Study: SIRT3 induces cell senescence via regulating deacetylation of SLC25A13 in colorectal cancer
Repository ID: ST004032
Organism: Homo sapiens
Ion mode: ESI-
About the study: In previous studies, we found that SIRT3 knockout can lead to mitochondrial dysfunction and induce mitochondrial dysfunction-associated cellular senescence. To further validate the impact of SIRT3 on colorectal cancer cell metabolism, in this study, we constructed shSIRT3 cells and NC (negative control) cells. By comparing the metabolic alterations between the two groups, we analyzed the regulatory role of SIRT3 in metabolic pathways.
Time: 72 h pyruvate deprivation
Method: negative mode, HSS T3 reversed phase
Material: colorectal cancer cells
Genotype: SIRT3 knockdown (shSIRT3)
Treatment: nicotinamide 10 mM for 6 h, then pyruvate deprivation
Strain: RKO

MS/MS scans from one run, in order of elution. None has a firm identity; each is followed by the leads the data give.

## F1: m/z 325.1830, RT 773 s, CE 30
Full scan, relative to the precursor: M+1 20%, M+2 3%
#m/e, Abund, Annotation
183.0106, 1, C8H7O3S-
197.0252, 2, 
198.0337, 1, C9H10O3S-•
325.1830, 100, C18H29O3S- precursor
-> Likely formula C18H30O3S ([M-H]-, ion C18H29O3S-). (p = 0.99).
Candidates for C18H30O3S [M-H]-, with the chance of each: 4-dodecan-3-ylbenzenesulfonic acid, CCCCCCCCCC(CC)c1ccc(S(=O)(=O)O)cc1 0.28; other 0.72

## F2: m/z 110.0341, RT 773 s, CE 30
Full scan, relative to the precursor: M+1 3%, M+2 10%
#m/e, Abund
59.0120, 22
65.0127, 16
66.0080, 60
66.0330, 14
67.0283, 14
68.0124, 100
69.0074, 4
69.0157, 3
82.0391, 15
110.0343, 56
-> Mass differences fit CO to 82.0391, HNCO to 67.0283, CH3NO to 65.0127.

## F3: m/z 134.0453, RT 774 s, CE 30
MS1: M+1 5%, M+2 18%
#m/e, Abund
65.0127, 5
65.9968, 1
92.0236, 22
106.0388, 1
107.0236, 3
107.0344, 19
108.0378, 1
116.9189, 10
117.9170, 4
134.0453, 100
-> Mass differences fit HCN to 107.0344.

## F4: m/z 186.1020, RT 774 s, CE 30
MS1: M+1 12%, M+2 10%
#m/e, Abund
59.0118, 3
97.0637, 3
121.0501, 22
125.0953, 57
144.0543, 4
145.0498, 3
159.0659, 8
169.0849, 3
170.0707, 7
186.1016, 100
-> No annotation.

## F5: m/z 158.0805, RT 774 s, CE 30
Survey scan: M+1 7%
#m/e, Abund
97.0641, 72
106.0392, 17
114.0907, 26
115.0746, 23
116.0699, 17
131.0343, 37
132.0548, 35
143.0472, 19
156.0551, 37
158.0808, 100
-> Mass differences fit C2H2O to 116.0699, HNCO to 115.0746, CO2 to 114.0907.

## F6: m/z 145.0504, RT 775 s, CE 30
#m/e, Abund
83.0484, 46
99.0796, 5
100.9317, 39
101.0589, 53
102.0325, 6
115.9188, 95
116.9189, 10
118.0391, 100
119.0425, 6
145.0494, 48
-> Ion formula C6H9O4-; adduct and structure open. Much of the strong signal is not assigned to this ion. The spectrum may be mixed.

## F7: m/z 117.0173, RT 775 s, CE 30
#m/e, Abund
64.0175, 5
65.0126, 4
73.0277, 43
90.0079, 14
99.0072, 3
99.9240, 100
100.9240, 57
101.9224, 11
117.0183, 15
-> Reads as inorganic or metal-containing ion. (p = 0.80) The spectrum may be mixed.

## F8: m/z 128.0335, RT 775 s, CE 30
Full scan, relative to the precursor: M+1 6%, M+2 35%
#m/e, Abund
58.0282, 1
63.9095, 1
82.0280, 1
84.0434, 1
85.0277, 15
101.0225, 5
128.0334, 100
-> Mass differences fit HCN to 101.0225, HNCO to 85.0277.

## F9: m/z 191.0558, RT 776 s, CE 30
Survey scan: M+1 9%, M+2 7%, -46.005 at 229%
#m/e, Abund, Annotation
65.0127, 1, 
74.0227, 2, 
107.0232, 4, 
121.0501, 100, C4H9O4- (C3H2O2 lost)
122.0534, 3, 
131.0345, 5, C5H7O4- (C2H4O2 lost)
149.0451, 5, C5H9O5- (C2H2O lost)
163.0609, 8, C6H11O5- (CO lost)
176.0103, 2, 
191.0547, 4, C7H11O6- precursor
-> Ion formula probably C7H11O6-. This ion alone may not settle the call. (p = 0.87)

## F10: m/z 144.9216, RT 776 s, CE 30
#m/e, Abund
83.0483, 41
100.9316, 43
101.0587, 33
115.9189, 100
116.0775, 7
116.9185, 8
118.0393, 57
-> Reads as inorganic or metal-containing ion. A better scan would help confirm this. (p = 0.78)

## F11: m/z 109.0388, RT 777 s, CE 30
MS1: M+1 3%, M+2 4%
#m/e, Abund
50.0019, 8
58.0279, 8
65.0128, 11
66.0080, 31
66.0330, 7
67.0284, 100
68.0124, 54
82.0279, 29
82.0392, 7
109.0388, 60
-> Mass differences fit HCN to 82.0279, C2H2O to 67.0284.

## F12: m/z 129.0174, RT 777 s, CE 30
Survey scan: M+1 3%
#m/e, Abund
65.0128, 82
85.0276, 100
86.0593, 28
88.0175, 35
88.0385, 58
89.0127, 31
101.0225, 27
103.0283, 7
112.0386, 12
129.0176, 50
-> Mass differences fit CO to 101.0225, CO2 to 85.0276.

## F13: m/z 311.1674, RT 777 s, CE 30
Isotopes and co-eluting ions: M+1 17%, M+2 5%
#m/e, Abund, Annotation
134.0454, 3, 
183.0101, 1, C8H7O3S-
197.0262, 1, C9H9O3S-
198.0337, 1, C9H10O3S-•
311.1674, 100, C17H27O3S- precursor
-> Ion formula C17H27O3S-; adduct and structure open. Class: Benzene and substituted derivatives. (p = 0.97)

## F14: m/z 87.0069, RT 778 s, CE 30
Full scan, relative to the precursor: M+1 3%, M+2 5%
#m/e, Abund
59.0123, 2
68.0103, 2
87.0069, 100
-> Reads as inorganic or metal-containing ion. A better scan would help confirm this. (p = 0.78)

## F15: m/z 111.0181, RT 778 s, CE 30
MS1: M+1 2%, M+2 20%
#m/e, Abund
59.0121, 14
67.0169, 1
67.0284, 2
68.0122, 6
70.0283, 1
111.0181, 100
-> Mass differences fit HNCO to 68.0122, CO2 to 67.0284.

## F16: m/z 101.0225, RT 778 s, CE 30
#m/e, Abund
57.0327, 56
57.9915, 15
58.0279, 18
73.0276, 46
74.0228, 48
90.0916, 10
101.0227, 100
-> Mass differences fit CO to 73.0276, CO2 to 57.0327. The spectrum may be mixed.

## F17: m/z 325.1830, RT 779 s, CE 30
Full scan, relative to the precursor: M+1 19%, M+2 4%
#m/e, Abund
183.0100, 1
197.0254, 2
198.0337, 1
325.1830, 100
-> Ion formula C18H29O3S-; adduct and structure open. A better scan would help confirm this.

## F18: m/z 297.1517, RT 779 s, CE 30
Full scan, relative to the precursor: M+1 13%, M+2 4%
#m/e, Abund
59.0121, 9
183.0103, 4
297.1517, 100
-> Ion formula C16H25O3S-; adduct and structure open. A better scan would help confirm this.

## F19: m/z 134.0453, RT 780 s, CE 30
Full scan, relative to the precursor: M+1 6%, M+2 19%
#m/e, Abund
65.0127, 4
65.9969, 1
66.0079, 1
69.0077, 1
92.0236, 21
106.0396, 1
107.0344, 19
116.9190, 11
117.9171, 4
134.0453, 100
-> Ion formula C4H8NO4-; adduct and structure open. Possibly formed in the source.

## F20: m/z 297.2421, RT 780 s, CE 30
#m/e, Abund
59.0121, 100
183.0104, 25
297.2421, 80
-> Ion formula probably C18H33O3-. A better scan would help confirm this. The spectrum may be mixed.

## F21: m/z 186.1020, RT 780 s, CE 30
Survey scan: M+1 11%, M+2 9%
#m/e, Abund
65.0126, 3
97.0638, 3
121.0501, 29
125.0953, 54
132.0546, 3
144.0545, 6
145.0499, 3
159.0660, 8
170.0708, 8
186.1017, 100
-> Mass differences fit C3H6 to 144.0545.

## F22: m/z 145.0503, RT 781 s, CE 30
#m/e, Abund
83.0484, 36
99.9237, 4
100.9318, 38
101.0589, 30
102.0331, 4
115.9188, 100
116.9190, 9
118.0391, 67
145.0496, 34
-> Ion formula C6H9O4-; adduct and structure open. Much of the strong signal is not assigned to this ion. The spectrum may be mixed.

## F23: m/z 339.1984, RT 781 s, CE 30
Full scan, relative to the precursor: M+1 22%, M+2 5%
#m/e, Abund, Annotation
130.0858, 1, 
183.0106, 2, C8H7O3S-
197.0272, 1, C9H9O3S-
339.1985, 100, C19H31O3S- precursor
-> Ion formula probably C19H31O3S-. (p = 0.50).
Candidates for C19H32O3S [M-H]-, with the chance of each: 4-tridecan-6-ylbenzenesulfonic acid, CCCCCCCC(CCCCC)c1ccc(S(=O)(=O)O)cc1 0.07; 4-tridecylbenzenesulfonic acid, CCCCCCCCCCCCCc1ccc(S(=O)(=O)O)cc1 0.03; other 0.90

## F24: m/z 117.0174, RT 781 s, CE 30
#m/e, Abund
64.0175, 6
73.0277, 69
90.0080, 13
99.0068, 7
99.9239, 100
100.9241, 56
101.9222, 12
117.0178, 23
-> Reads as inorganic or metal-containing ion. (p = 0.80) The spectrum may be mixed.

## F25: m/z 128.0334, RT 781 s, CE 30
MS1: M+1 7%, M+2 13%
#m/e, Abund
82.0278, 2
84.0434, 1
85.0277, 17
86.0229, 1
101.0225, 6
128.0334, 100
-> Mass differences fit HCN to 101.0225, HNCO to 85.0277.

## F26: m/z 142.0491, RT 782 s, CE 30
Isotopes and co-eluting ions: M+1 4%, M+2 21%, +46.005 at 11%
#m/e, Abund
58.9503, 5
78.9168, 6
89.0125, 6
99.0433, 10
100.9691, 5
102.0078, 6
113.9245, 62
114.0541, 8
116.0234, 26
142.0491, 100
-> Mass differences fit CO to 114.0541, HNCO to 99.0433.

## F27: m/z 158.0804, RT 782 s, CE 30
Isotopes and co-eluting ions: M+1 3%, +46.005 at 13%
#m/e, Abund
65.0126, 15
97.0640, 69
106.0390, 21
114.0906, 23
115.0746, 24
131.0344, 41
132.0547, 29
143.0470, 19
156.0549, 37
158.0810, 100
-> Mass differences fit HNCO to 115.0746, CO2 to 114.0906.

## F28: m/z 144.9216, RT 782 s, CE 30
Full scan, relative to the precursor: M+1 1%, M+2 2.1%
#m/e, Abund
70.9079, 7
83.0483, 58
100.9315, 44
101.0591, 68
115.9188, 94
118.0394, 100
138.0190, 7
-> Reads as inorganic or metal-containing ion. A better scan would help confirm this. (p = 0.78)

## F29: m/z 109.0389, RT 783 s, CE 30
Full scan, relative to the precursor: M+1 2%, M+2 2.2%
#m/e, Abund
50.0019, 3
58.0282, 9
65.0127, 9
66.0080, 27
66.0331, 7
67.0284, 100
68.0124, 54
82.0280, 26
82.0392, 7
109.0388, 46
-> Mass differences fit HCN to 82.0280, C2H2O to 67.0284.

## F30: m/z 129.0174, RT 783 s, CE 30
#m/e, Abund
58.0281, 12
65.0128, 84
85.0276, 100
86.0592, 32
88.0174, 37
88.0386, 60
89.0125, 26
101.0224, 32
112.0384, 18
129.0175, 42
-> Mass differences fit CO to 101.0224, CO2 to 85.0276. The spectrum may be mixed.
